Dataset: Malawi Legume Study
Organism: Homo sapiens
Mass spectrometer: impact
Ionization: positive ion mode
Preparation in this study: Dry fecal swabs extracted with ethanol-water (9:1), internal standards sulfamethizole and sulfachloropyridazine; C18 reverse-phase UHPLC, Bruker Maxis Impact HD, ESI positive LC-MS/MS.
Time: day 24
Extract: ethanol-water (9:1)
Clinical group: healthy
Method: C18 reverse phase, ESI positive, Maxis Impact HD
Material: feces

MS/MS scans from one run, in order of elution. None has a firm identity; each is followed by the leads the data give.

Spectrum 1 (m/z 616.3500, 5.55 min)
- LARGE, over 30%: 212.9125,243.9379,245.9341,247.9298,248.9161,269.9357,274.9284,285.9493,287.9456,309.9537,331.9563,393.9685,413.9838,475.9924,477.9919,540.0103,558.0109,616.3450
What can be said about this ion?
Ion formula probably C27H55NO12P+. This scan alone may not settle the call. Some main peaks are unassigned, so the spectrum may be mixed.

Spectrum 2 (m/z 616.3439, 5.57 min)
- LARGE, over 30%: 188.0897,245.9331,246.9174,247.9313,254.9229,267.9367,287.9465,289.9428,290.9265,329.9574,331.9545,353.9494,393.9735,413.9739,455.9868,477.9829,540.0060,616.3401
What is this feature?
Ion formula probably C27H55NO12P+. This scan alone may not settle the call. Some main peaks are unassigned, so the spectrum may be mixed.

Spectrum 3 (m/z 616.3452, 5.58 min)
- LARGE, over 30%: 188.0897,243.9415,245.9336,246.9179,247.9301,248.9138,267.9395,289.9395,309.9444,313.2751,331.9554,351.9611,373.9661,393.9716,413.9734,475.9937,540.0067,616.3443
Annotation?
Ion formula probably C27H55NO12P+. This scan alone may not settle the call. Some main peaks are unassigned, so the spectrum may be mixed.
